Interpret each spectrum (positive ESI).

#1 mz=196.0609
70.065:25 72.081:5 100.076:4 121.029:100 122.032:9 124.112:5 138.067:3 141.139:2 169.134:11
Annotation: Ion formula probably C9H10NO4+. Elutes at 1.4 min.
Peak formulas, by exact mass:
- m/z 121.029 C7H5O2+ loss of C2H5NO2

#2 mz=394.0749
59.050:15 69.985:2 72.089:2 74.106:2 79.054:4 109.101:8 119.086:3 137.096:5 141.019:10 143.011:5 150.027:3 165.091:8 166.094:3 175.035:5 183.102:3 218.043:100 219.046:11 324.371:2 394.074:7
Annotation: Ion C15H17NNaO10+, likely [M+Na]+ of C15H17NO10; structure open. A better scan would help confirm this. Elutes at 2.1 min.
Peak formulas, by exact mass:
- m/z 59.050 C3H7O+
- m/z 109.101 C8H13+
- m/z 137.096 C9H13O+
- m/z 141.019 C6H5O4+
- m/z 143.011 C7H4NaO2+
- m/z 165.091 C10H13O2+
- m/z 218.043 C9H9NNaO4+ loss of C6H8O6
- m/z 394.074 precursor
Structure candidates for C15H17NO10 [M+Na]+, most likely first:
- O=C(O)CNC(=O)c1ccccc1OC1OC(C(=O)O)C(O)C(O)C1O: 16%
- salicyluric beta-glucuronide, O=C(CNC(=O)c1ccccc1O)OC1OC(C(=O)O)C(O)C(O)C1O: 3%
- other: 81%

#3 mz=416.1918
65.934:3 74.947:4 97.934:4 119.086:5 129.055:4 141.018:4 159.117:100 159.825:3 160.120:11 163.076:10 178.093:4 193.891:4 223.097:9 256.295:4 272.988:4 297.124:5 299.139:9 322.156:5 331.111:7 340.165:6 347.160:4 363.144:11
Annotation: Ion formula probably C19H30NO9+. This ion alone may not settle the call. Elutes at 2.9 min.
Peak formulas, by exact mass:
- m/z 119.086 C9H11+
- m/z 159.117 C12H15+
- m/z 163.076 C10H11O2+
- m/z 223.097 C12H15O4+ loss of C7H15NO5
- m/z 363.144 C19H23O7+ loss of 2 H2O + NH3

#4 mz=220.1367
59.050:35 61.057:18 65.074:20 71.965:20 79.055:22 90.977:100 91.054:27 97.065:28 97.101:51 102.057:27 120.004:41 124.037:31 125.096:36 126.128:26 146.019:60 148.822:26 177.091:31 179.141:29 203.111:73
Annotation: The ion is C10H22NO2S+. A better scan would help confirm this. Elutes at 3.0 min.

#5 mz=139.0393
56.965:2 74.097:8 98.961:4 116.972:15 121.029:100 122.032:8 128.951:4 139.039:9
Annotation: Tentatively Salicylic acid, O=C(O)c1ccccc1O or a related isomer (C7H6O3, [M+H]+). Elutes at 3.1 min.
Peak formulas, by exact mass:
- m/z 121.029 C7H5O2+ loss of H2O
- m/z 139.039 precursor
Structure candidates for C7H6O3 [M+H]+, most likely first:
- Salicylic acid, O=C(O)c1ccccc1O: 33%
- O=C(O)C1=CC(=CO)C=C1: 11%
- 2-cyclopenta-2,4-dien-1-ylidene-2-hydroxyacetic acid, O=C(O)C(O)=C1C=CC=C1: 4%
- other: 52%

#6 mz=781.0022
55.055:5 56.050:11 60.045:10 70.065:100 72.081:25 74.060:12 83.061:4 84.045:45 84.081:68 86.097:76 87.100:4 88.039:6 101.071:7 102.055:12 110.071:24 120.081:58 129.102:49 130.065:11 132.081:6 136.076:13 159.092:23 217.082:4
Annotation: By mass alone: 159.092 C10H11N2+, 136.076 C8H10NO+, 132.081 C9H10N+, 130.065 C9H8N+, 129.102 C6H13N2O+, 120.081 C8H10N+, 110.071 C5H8N3+, 102.055 C4H8NO2+, 101.071 C4H9N2O+, 88.039 C3H6NO2+, 86.097 C5H12N+, 84.081 C5H10N+, 84.045 C4H6NO+, 74.060 C3H8NO+, 72.081 C4H10N+, 70.065 C4H8N+, 60.045 C2H6NO+, 56.050 C3H6N+. Often a marker: 159.092 (tryptophan immonium), 120.081 (phenylalanine immonium), 110.071 (histidine immonium); isomers are possible. Elutes at 4.3 min.

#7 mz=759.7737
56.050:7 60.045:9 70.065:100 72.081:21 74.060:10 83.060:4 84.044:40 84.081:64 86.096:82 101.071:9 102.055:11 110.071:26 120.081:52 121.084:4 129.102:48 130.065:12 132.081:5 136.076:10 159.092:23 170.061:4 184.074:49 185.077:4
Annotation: By mass alone: 159.092 C10H11N2+, 136.076 C8H10NO+, 130.065 C9H8N+, 129.102 C6H13N2O+, 120.081 C8H10N+, 110.071 C5H8N3+, 102.055 C4H8NO2+, 101.071 C4H9N2O+, 86.096 C5H12N+, 84.081 C5H10N+, 84.044 C4H6NO+, 74.060 C3H8NO+, 72.081 C4H10N+, 70.065 C4H8N+, 60.045 C2H6NO+, 56.050 C3H6N+. Often a marker: 159.092 (tryptophan immonium), 120.081 (phenylalanine immonium), 110.071 (histidine immonium); isomers are possible. Elutes at 4.3 min.

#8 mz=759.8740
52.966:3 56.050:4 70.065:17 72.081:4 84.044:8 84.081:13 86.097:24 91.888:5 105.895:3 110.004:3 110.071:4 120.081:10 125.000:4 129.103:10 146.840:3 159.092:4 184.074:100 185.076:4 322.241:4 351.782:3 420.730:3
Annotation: By mass alone: 129.103 C6H13N2O+, 120.081 C8H10N+, 86.097 C5H12N+, 84.081 C5H10N+, 84.044 C4H6NO+, 70.065 C4H8N+. Often a marker: 70.065 (proline immonium); isomers are possible. Elutes at 4.4 min.

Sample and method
Organism: Homo sapiens
MS platform: Q Exactive
Study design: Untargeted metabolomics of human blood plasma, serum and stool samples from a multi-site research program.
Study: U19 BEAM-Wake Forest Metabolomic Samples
Keywords: Serum, Plasma, Fecal
